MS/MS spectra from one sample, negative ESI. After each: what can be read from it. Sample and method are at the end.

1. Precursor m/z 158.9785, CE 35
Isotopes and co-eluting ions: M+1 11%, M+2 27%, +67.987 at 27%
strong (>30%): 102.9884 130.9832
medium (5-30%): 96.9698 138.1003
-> Likely magnesium adduct ion: MgC3H3O6-. A better scan would help confirm this. It comes off at 3.6 min.

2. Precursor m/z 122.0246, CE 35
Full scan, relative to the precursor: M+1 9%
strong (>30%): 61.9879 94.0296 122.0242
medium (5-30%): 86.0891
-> Precursor loses CO to 94.0296. Tentative composition C6H4NO2-. A better scan would help confirm this. Much of the strong signal is not assigned to this ion. It comes off at 3.5 min.

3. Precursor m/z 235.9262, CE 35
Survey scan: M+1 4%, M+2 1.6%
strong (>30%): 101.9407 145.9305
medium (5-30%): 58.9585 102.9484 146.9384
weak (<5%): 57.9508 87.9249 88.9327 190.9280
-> Likely inorganic or metal-containing ion. It comes off at 3.5 min.

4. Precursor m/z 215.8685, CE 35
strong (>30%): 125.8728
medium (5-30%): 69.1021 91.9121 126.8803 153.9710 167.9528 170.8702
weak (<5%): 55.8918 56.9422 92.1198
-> Likely inorganic or metal-containing ion. It comes off at 3.6 min.

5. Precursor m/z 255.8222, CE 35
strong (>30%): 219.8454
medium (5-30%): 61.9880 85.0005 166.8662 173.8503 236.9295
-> Likely inorganic or metal-containing ion. A better scan would help confirm this. It comes off at 3.6 min.

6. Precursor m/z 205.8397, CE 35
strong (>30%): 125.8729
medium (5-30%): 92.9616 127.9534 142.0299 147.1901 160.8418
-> Likely inorganic or metal-containing ion. It comes off at 3.6 min.

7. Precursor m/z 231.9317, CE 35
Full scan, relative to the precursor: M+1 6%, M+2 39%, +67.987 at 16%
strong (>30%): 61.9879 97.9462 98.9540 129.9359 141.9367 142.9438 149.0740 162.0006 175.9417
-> Likely inorganic or metal-containing ion. It comes off at 3.6 min.

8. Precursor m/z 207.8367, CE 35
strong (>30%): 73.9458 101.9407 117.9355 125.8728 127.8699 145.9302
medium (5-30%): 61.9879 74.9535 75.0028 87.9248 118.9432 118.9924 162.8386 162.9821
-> Likely inorganic or metal-containing ion. The spectrum may be mixed. It comes off at 3.5 min.

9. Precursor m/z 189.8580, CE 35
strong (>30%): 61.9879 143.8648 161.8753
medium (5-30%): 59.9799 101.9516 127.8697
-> Likely inorganic or metal-containing ion. It comes off at 3.6 min.

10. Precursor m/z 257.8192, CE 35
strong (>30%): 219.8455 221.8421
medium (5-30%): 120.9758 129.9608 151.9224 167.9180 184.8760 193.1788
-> Likely inorganic or metal-containing ion. It comes off at 3.6 min.

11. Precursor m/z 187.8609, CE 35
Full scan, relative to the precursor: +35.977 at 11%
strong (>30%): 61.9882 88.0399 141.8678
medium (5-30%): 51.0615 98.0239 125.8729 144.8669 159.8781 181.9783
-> Likely inorganic or metal-containing ion. It comes off at 3.6 min.

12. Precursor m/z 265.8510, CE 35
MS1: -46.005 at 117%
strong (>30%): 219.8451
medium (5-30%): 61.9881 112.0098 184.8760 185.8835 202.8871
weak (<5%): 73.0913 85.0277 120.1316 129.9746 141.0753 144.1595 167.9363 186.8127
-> Likely inorganic or metal-containing ion. It comes off at 3.5 min.

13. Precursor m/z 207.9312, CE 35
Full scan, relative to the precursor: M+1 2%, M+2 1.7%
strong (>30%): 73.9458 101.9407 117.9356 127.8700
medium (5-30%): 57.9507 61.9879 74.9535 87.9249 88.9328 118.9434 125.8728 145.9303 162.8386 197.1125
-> Likely inorganic or metal-containing ion. It comes off at 3.5 min.

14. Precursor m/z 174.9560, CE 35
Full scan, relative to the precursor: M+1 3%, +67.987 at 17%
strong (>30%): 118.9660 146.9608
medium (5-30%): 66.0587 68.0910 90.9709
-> Likely calcium adduct ion: CaC3H3O6-. It comes off at 3.7 min.

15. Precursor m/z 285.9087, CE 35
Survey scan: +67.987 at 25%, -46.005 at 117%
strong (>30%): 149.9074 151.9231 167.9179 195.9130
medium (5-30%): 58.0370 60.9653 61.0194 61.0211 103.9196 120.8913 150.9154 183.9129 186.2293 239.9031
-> Likely inorganic or metal-containing ion. It comes off at 3.6 min.

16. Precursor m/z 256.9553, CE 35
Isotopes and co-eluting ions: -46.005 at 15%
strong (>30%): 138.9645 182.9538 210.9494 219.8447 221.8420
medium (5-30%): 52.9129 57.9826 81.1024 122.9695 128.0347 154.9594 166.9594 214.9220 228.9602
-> Likely inorganic or metal-containing ion. It comes off at 3.5 min.

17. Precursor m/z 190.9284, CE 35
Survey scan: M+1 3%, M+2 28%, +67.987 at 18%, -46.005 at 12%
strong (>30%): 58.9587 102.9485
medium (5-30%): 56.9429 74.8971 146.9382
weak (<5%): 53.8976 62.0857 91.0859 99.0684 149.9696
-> Likely inorganic or metal-containing ion. It comes off at 3.6 min.

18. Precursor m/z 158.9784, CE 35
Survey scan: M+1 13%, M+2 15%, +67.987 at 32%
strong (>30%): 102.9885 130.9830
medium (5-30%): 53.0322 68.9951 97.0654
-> Likely magnesium adduct ion: MgC3H3O6-. A better scan would help confirm this. It comes off at 3.5 min.

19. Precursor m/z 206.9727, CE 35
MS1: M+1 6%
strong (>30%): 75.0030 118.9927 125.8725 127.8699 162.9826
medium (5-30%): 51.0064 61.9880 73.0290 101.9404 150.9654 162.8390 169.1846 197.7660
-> Likely inorganic or metal-containing ion. It comes off at 3.6 min.

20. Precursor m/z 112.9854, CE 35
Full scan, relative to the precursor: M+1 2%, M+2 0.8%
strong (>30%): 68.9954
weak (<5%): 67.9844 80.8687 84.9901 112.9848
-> Precursor loses CO2 to 68.9954. [M-H]- of C2HF3O2; best candidate, uncertain: Trifluoroacetic acid, O=C(O)C(F)(F)F. It comes off at 3.6 min.
Structure candidates for C2HF3O2 [M-H]-, most likely first: Trifluoroacetic acid, O=C(O)C(F)(F)F (65%) | other (35%)

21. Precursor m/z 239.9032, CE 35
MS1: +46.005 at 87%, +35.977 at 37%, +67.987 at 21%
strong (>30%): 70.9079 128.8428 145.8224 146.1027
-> Likely inorganic or metal-containing ion. It comes off at 3.6 min.

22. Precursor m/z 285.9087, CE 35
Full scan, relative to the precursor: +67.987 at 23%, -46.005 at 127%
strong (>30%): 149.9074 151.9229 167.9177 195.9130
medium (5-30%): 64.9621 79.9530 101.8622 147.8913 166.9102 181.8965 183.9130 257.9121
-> Likely inorganic or metal-containing ion. It comes off at 3.5 min.

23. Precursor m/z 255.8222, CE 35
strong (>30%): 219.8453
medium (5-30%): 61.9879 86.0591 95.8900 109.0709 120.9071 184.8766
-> Likely inorganic or metal-containing ion. A better scan would help confirm this. It comes off at 3.6 min.

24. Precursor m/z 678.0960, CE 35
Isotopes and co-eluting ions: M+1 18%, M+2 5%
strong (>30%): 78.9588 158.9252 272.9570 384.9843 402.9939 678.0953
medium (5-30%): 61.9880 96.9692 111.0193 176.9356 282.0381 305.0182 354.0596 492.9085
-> Assigned ions: 354.0596 C11H17NO10P-, 282.0381 C8H13NO8P-, 272.9570 C5H7O9P2-, 111.0193 C4H3N2O2-, 96.9692 H2O4P-, 78.9588 O3P-. Composition C20H30N3O19P2-; not identified further. It comes off at 3.6 min.

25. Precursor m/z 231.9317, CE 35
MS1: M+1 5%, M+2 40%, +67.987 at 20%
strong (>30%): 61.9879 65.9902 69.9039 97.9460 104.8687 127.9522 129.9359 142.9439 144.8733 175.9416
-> Likely inorganic or metal-containing ion. It comes off at 3.6 min.

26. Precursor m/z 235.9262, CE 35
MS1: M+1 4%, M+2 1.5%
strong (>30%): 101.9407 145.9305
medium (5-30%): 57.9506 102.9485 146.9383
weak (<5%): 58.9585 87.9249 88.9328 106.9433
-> Likely inorganic or metal-containing ion. It comes off at 3.6 min.

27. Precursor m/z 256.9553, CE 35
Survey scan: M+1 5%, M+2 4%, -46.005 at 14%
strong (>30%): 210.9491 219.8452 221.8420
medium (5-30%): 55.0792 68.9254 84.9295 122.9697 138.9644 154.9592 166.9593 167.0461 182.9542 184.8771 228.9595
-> Likely inorganic or metal-containing ion. It comes off at 3.6 min.

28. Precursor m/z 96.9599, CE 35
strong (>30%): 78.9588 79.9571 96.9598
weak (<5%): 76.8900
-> Likely inorganic or metal-containing ion. A better scan would help confirm this. It comes off at 3.6 min.

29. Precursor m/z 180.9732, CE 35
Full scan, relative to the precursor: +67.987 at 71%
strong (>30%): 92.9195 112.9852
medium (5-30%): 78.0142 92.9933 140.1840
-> Likely inorganic or metal-containing ion. A better scan would help confirm this. It comes off at 3.6 min.

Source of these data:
Organism or sample type: Vibrio cholerae
Instrument: Thermo Fusion Orbitrap
Strain: N16961 background
Method: rp neg
Material: bacterial cells
Sample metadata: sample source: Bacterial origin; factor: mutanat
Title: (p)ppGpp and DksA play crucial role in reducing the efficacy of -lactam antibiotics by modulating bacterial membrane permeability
